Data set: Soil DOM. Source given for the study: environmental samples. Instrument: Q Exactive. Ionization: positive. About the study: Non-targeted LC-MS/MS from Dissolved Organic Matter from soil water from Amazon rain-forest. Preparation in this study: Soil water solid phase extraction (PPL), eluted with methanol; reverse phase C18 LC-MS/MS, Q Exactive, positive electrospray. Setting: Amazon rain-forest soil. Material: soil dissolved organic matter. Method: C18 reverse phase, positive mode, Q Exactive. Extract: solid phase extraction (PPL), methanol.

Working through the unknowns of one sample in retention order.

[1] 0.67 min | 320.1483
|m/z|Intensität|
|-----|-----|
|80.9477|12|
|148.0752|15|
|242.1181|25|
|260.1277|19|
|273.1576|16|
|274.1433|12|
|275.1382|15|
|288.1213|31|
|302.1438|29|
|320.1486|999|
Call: Best ion formula, uncertain: C17H22NO5+.

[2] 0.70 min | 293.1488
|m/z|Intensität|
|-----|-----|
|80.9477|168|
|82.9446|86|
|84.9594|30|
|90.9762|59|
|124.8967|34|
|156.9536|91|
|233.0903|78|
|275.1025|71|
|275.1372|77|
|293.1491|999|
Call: Neutral losses: H2O to 275.1372. Formula: undetermined. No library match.

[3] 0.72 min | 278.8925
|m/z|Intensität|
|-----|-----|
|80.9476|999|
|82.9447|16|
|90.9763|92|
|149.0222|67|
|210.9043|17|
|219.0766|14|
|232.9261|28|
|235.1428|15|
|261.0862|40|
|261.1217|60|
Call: Likely inorganic or metal-containing ion. Estimated probability 0.80.

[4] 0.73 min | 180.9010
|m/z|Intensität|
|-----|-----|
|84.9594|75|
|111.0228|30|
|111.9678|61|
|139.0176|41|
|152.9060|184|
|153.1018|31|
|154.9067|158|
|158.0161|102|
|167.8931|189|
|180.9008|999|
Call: Likely inorganic or metal-containing ion. Estimated probability 0.80.

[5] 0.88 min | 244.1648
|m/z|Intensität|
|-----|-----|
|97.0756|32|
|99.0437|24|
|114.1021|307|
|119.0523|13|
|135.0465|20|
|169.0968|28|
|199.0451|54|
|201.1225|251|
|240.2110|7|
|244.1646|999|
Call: Formula candidates: C11H22N3O3+ (68% of fragment height). The first would be C11H21N3O3 as [M+H]+. If C11H22N3O3+: fragments: 201.1225 C9H17N2O3+, 169.0968 C8H13N2O2+, 114.1021 C5H12N3+, 99.0437 C5H7O2+, 97.0756 C5H9N2+. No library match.

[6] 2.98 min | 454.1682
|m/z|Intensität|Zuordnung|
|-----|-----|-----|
|130.1585|999||
|327.1219|105|C19H19O5+|
|331.1159|77|C18H19O6+|
|345.1310|86|C19H21O6+|
|355.1165|154|C20H19O6+ (CH9NO4 lost)|
|391.1402|90||
|401.1210|100|C21H21O8+ (2 H2O + NH3 lost)|
|419.0898|137||
|419.1376|176||
|437.1477|81||
Call: Best ion formula, uncertain: C21H28NO10+. Estimated probability 0.81.

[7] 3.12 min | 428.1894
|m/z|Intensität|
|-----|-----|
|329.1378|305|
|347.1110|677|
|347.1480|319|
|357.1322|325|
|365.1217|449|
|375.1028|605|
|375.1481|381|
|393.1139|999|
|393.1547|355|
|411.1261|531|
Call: Ion C20H30NO9+, likely [M+NH4]+ of C20H26O9; structure open. Much of the strong signal is not assigned to this ion.

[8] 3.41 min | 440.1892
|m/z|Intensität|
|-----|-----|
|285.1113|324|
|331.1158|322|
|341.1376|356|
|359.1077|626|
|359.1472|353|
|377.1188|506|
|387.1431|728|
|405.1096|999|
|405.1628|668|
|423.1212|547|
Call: Ion C21H30NO9+, likely [M+NH4]+ of C21H26O9; structure open.

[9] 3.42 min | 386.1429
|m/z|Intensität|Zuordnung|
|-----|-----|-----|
|287.1261|466||
|305.1002|625|C16H17O6+ (CH7NO3 lost)|
|305.1363|454||
|323.1106|485|C16H19O7+ (CH5NO2 lost)|
|333.0944|387|C17H17O7+ (2 H2O + NH3 lost)|
|333.1315|635||
|351.1051|856|C17H19O8+ (H2O + NH3 lost)|
|351.1423|999||
|369.1130|659||
|369.1570|499||
Call: Ion C17H24NO9+, likely [M+NH4]+ of C17H20O9; structure open. Estimated probability 0.94.

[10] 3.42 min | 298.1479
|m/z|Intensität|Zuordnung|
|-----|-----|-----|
|87.0438|68|C4H7O2+|
|103.0385|161|C4H7O3+|
|103.0749|190|C5H11O2+|
|117.0541|999|C5H9O3+|
|161.0804|43|C7H13O4+|
|179.0902|14||
|221.1006|21||
|223.1167|86|C9H19O6+ (C2H5NO2 lost)|
|235.1160|38||
|281.1217|46|C11H21O8+ (NH3 lost)|
Call: Tentatively COC(=O)COCCOCCOCCOCC(=O)O (C11H20O8, [M+NH4]+). Likely class: Carboxylic acids and derivatives. Estimated probability 0.57.
Chance of each structure for C11H20O8 [M+NH4]+: 0.57 COC(=O)COCCOCCOCCOCC(=O)O; 0.43 other

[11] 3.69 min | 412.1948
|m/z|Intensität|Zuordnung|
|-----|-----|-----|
|285.1109|253|C17H17O4+|
|303.1214|291|C17H19O5+|
|313.1048|268|C18H17O5+ (C2H13NO3 lost)|
|331.1159|539|C18H19O6+ (C2H11NO2 lost)|
|349.1270|373|C18H21O7+ (C2H9NO lost)|
|359.1104|396||
|359.1480|499|C20H23O6+ (2 H2O + NH3 lost)|
|377.1216|999||
|377.1663|375||
|395.1311|600||
Call: Ion C20H30NO8+, likely [M+NH4]+ of C20H26O8; structure open. Estimated probability 0.93.

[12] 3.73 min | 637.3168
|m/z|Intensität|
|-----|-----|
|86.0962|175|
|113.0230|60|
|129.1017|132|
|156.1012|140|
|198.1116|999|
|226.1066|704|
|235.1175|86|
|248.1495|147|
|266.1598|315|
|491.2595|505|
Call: Neutral losses: C6H10O4 to 491.2595. Small ions: 156.1012 C8H14NO2+, 129.1017 C6H13N2O+, 113.0230 C5H5O3+, 86.0962 C5H12N+. Commonly read as 86.0962 (leucine or isoleucine immonium), though other structures fit. Formula: undetermined. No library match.

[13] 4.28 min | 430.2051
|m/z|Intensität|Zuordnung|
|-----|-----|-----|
|87.0438|43|C4H7O2+|
|103.0385|471|C4H7O3+|
|103.0749|70|C5H11O2+|
|117.0541|999|C5H9O3+|
|147.0646|46|C6H11O4+|
|161.0805|110|C7H13O4+|
|349.1271|62|C18H21O7+ (C2H11NO2 lost)|
|377.1168|58||
|377.1632|46||
|395.1285|75||
Call: Ion C20H32NO9+, likely [M+NH4]+ of C20H28O9; structure open. Estimated probability 0.86.

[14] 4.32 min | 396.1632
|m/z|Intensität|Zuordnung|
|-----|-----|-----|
|269.1158|274|C17H17O3+|
|315.1208|475|C18H19O5+ (CH7NO3 lost)|
|315.1574|372||
|333.1320|532|C18H21O6+ (CH5NO2 lost)|
|343.1160|424|C19H19O6+ (2 H2O + NH3 lost)|
|343.1532|409||
|361.1268|999|C19H21O7+ (H2O + NH3 lost)|
|361.1642|498||
|379.1372|899|C19H23O8+ (NH3 lost)|
|379.1827|283||
Call: Ion C19H26NO8+, likely [M+NH4]+ of C19H22O8; structure open. Estimated probability 0.86.

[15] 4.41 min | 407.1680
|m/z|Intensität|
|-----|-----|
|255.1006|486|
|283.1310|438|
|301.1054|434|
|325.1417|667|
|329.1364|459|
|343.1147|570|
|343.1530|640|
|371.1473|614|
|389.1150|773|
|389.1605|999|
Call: Neutral losses: 2 H2O to 371.1473, CH2O2 + H2O to 343.1530. Formula: undetermined. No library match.

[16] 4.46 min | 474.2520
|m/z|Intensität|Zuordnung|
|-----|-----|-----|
|87.0438|45|C4H7O2+|
|89.0593|61|C4H9O2+|
|103.0385|507|C4H7O3+|
|103.0750|66|C5H11O2+|
|117.0541|999|C5H9O3+ (*CCOCC(=O)OC)|
|133.0854|37||
|147.0646|48|C6H11O4+|
|161.0803|123|C7H13O4+ (*CCOCCOCC(=O)OC)|
|235.1159|28||
|421.1442|28||
Call: [M+NH4]+ of C19H36O12, probably COC(=O)COCCOCCOCCOCCOCCOCCOCCOCC(=O)O. Likely class: Carboxylic acids and derivatives. Estimated probability 0.72.
Chance of each structure for C19H36O12 [M+NH4]+: 0.72 COC(=O)COCCOCCOCCOCCOCCOCCOCCOCC(=O)O; 0.28 other

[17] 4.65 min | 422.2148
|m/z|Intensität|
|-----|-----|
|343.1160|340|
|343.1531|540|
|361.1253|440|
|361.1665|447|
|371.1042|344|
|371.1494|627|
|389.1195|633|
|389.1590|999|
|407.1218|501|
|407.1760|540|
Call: Formula: undetermined. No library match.

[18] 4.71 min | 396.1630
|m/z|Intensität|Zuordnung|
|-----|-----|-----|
|287.1253|363||
|315.1204|463|C18H19O5+ (CH7NO3 lost)|
|315.1575|574||
|333.1313|514|C18H21O6+ (CH5NO2 lost)|
|343.1158|486|C19H19O6+ (2 H2O + NH3 lost)|
|343.1532|590||
|361.1263|999|C19H21O7+ (H2O + NH3 lost)|
|361.1633|887||
|379.1334|885||
|379.1827|465||
Call: Ion C19H26NO8+, likely [M+NH4]+ of C19H22O8; structure open. Estimated probability 0.87.

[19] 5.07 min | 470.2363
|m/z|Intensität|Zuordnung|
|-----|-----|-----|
|109.0643|271|C7H9O+|
|329.1359|276||
|357.1311|280|C20H21O6+|
|371.1470|392|C21H23O6+ (C2H13NO3 lost)|
|375.1407|316||
|389.1590|531|C21H25O7+ (C2H11NO2 lost)|
|407.1744|427||
|417.1483|605||
|435.1642|999||
|453.1844|293||
Call: Best ion formula, uncertain: C23H36NO9+. Estimated probability 0.60.

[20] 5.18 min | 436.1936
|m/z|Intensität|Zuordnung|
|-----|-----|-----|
|339.1578|394|C21H23O4+ (CH7NO4 lost)|
|357.1339|395||
|357.1671|388|C21H25O5+ (CH5NO3 lost)|
|375.1414|562|C20H23O7+ (C2H7NO lost)|
|375.1808|333||
|385.1650|623||
|403.1357|765||
|403.1803|999||
|421.1371|567||
|421.1867|510||
Call: Best ion formula, uncertain: C22H30NO8+. Another ion of the same compound would help confirm this. Estimated probability 0.58.

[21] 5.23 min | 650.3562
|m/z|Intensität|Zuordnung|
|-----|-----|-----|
|87.0438|77|C4H7O2+|
|89.0594|85|C4H9O2+|
|103.0386|624|C4H7O3+|
|103.0748|39||
|117.0541|999|C5H9O3+ (*CCOCC(=O)OC)|
|131.0693|17||
|133.0853|74|C6H13O3+|
|147.0645|66|C6H11O4+|
|161.0806|106|C7H13O4+ (*CCOCCOCC(=O)OC)|
|191.0903|33||
Call: [M+NH4]+ of C27H52O16, probably COC(=O)COCCOCCOCCOCCOCCOCCOCCOCCOCCOCCOCCOCC(=O)O. Likely class: Carboxylic acids and derivatives. Estimated probability 0.71.
Chance of each structure for C27H52O16 [M+NH4]+: 0.71 COC(=O)COCCOCCOCCOCCOCCOCCOCCOCCOCCOCCOCCOCC(=O)O; 0.29 other

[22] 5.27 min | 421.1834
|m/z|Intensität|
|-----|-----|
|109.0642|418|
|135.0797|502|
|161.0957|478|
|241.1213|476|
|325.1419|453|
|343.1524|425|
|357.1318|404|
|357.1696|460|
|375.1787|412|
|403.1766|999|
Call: Neutral losses: CH2O2 to 375.1787, C6H12O6 to 241.1213. Small ions: 135.0797 C9H11O+, 109.0642 C7H9O+. Formula: undetermined. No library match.

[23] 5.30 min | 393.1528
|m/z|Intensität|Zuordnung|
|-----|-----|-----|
|157.1003|190|C12H13+|
|198.1271|209||
|241.1224|214||
|269.1160|224|C17H17O3+|
|329.1361|273|C19H21O5+ (CH2O2 + H2O lost)|
|357.1311|194|C20H21O6+ (2 H2O lost)|
|357.1687|256||
|375.1399|499||
|375.1810|317||
|393.1508|999|C20H25O8+ precursor|
Call: Ion C20H25O8+, likely [M+H]+ of C20H24O8; structure open. Estimated probability 0.87.

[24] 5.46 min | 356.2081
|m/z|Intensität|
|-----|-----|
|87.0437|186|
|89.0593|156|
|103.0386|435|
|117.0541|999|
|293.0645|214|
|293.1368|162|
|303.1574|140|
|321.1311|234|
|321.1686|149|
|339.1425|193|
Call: Small ions: 117.0541 C5H9O3+, 103.0386 C4H7O3+, 89.0593 C4H9O2+, 87.0437 C4H7O2+. Commonly read as 89.0593 (polyethylene glycol unit), though other structures fit. Formula: undetermined. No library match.

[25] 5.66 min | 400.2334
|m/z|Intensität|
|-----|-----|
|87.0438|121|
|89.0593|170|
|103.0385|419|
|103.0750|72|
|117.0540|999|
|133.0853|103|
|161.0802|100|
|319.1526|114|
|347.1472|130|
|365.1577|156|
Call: Small ions: 161.0802 C7H13O4+, 133.0853 C6H13O3+, 117.0540 C5H9O3+, 103.0750 C5H11O2+, 103.0385 C4H7O3+, 89.0593 C4H9O2+, 87.0438 C4H7O2+. Commonly read as 89.0593 (polyethylene glycol unit), though other structures fit. Formula: undetermined. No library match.

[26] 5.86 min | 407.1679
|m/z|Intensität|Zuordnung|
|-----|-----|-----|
|99.0436|193|C5H7O2+|
|283.1307|167|C18H19O3+|
|297.1458|158||
|329.1359|187|C19H21O5+ (C2H6O3 lost)|
|343.1525|191|C20H23O5+ (CH2O2 + H2O lost)|
|361.1616|189||
|371.1841|155||
|389.1542|343||
|389.1963|166||
|407.1659|999|C21H27O8+ precursor|
Call: Best ion formula, uncertain: C21H27O8+. Estimated probability 0.85.

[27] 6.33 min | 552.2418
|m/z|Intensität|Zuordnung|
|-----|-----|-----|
|87.0439|215|C4H7O2+|
|89.0594|999|C4H9O2+|
|133.0854|554|C6H13O3+|
|133.1008|100|C10H13+|
|137.0953|103|C9H13O+|
|145.1003|125|C11H13+|
|161.0956|108|C11H13O+|
|177.1116|178|C8H17O4+|
|189.0901|104|C12H13O2+|
|517.1979|137||
Call: Best ion formula, uncertain: C27H38NO11+. Estimated probability 0.61.

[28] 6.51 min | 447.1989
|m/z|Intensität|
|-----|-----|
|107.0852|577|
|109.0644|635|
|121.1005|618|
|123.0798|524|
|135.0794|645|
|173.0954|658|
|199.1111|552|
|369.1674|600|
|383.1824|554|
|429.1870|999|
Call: Neutral losses: CH2O2 + H2O to 383.1824. Small ions: 123.0798 C8H11O+, 121.1005 C9H13+, 109.0644 C7H9O+, 107.0852 C8H11+. Formula: undetermined. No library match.

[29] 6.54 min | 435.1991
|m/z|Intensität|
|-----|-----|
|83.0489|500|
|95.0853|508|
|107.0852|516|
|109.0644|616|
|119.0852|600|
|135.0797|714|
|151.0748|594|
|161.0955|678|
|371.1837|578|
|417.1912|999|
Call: Neutral losses: CH2O2 + H2O to 371.1837. Small ions: 135.0797 C9H11O+, 119.0852 C9H11+, 109.0644 C7H9O+, 107.0852 C8H11+, 95.0853 C7H11+, 83.0489 C5H7O+. Formula: undetermined. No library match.

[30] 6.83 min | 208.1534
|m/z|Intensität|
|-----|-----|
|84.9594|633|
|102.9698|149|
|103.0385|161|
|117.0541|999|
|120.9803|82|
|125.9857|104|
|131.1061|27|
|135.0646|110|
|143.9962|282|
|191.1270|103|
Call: Ion C9H22NO4+, likely [M+NH4]+ of C9H18O4; structure open. Much of the strong signal is not assigned to this ion.

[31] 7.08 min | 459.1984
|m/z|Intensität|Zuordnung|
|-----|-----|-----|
|109.0644|186|C7H9O+|
|109.1005|103|C8H13+|
|119.0850|114|C9H11+|
|123.0795|105|C8H11O+|
|161.0953|115|C11H13O+|
|175.1107|102|C12H15O+|
|189.0907|167|C12H13O2+|
|441.1798|108||
|441.2328|192||
|459.1991|999|C23H32NaO8+ precursor|
Call: Best ion formula, uncertain: C23H32NaO8+. Another ion of the same compound would help confirm this. Estimated probability 0.55.

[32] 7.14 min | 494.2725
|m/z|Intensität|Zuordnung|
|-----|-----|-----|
|107.0852|603|C8H11+|
|121.1010|748|C9H13+|
|123.0799|547|C8H11O+|
|135.0800|562|C9H11O+|
|177.0905|507|C11H13O2+|
|399.1787|621|C23H27O6+ (C3H13NO2 lost)|
|413.1937|618|C24H29O6+ (C2H11NO2 lost)|
|441.2328|508|C22H35NO8+•|
|459.1930|999||
|477.2074|903||
Call: Best ion formula, uncertain: C26H40NO8+. A better scan would help confirm this. Estimated probability 0.84.

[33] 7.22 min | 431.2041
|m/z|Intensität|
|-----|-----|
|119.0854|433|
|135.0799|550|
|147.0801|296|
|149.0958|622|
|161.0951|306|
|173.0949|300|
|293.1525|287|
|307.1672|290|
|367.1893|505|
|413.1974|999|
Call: Neutral losses: CH2O2 + H2O to 367.1893. Small ions: 149.0958 C10H13O+, 135.0799 C9H11O+, 119.0854 C9H11+. Formula: undetermined. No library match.

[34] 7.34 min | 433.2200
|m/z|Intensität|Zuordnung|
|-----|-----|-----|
|95.0853|516|C7H11+|
|107.0849|520|C8H11+|
|109.0645|636|C7H9O+|
|119.0850|537|C9H11+|
|123.0801|807|C8H11O+|
|161.0956|603|C11H13O+|
|175.1113|494|C12H15O+|
|177.0905|552|C11H13O2+|
|415.1703|699||
|415.2140|999||
Call: Ion C24H33O7+, likely [M+H]+ of C24H32O7; structure open. Estimated probability 0.83.
